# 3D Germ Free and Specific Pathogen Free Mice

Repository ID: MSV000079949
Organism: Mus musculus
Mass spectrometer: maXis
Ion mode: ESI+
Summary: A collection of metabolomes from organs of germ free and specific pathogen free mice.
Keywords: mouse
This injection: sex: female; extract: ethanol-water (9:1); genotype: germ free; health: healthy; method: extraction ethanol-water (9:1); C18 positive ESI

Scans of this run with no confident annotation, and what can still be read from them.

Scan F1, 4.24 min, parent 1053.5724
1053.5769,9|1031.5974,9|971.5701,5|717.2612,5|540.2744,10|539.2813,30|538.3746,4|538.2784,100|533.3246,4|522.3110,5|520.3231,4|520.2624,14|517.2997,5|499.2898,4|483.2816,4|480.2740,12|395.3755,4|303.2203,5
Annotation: Composition C52H90N2NaO14S2+; not identified further. Some main peaks are unassigned, so the spectrum may be mixed.

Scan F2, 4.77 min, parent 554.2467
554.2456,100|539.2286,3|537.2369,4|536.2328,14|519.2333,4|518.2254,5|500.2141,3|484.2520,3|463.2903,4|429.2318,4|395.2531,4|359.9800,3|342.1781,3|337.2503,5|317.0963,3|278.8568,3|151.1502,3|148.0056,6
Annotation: Mass differences fit 2 H2O to 518.2254, 3 H2O to 500.2141. No confident formula. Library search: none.

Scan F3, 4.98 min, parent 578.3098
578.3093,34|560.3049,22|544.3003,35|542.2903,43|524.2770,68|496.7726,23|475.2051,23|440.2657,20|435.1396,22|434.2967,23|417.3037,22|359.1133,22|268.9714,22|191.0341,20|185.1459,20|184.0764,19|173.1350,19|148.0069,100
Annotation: Mass differences fit 2 H2O to 542.2903, 3 H2O to 524.2770. No confident formula. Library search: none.

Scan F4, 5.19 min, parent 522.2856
505.2757,12|504.2802,17|488.2636,8|487.2669,28|486.2635,61|466.2827,11|395.2686,6|332.0468,5|313.0071,5|273.1274,5|265.1347,5|201.1660,5 = C12H25S+|199.1462,6|193.0725,5|172.9785,5|150.0054,8|148.0064,100 = C4H6NO3S+|147.9320,5
Annotation: Tentatively Taurodeoxycholic acid, CC(CCC(=O)NCCS(=O)(=O)O)C1CCC2C3CCC4CC(O)CCC4(C)C3CC(O)C12C or a related isomer (C26H45NO6S, [M+Na]+). Class: Steroids and steroid derivatives. Confidence 0.56.
Possible structures for C26H45NO6S [M+Na]+ (probability): Taurodeoxycholic acid, CC(CCC(=O)NCCS(=O)(=O)O)C1CCC2C3CCC4CC(O)CCC4(C)C3CC(O)C12C 0.26 | Taurochenodeoxycholic acid, CC(CCC(=O)NCCS(=O)(=O)O)C1CCC2C3C(O)CC4CC(O)CCC4(C)C3CCC12C 0.07 | other 0.67

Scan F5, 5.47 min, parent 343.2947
318.8863,11|305.2137,8|259.0752,8|250.9586,15|247.0847,8|241.2364,28|240.2331,100 = C15H30NO+ (loss of C4H9NO2)|228.0801,11|221.0356,12|206.2464,9|193.0724,9|183.1755,22 = C12H23O+ (loss of C7H16N2O2)|176.9221,10|151.0524,9|137.9638,9|131.0098,11|124.9700,13|109.1071,11
Annotation: Ion formula probably C19H39N2O3+. Class: Carboxylic acids and derivatives. Confidence 0.89.

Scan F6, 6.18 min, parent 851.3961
439.2039,11|438.1944,46 = C31H27NaO+•|437.2612,9|437.1941,100|415.2190,4 = C17H35O11+
Annotation: Ion formula probably C48H60NaO12+. A better scan would help confirm this. Confidence 0.77.

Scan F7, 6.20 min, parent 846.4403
573.0594,9|551.1282,13|437.1919,100 = C33H25O+|432.2439,10 = C17H38NO11+|416.2143,21|415.2120,67 = C24H31O6+|410.0381,8|399.7706,9|388.8724,8|377.2402,8|282.1392,9|281.1375,16 = C15H21O5+|280.9651,8|252.8705,8|179.1127,7|135.0809,33 = C9H11O+|119.0896,64|87.0461,10
Annotation: Ion formula probably C48H64NO12+. Another ion of the same compound would help confirm this. Confidence 0.74.

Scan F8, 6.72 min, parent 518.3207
518.3194,13 = precursor|460.2449,14 = C20H40NNaO7P+ (loss of C4H10)|459.2402,14|336.2729,11|335.3112,12|317.2097,12|313.2732,18 = C19H37O3+|291.1924,19|251.1258,12|240.1046,11|185.0809,12|184.0762,100 = C12H10NO+|184.0008,11|164.9299,15|146.9847,31 = C4H4O4P+|122.0388,11|119.0903,15|104.1109,20
Annotation: Ion formula probably C24H50NNaO7P+. Class: Glycerophospholipids. Confidence 0.58.
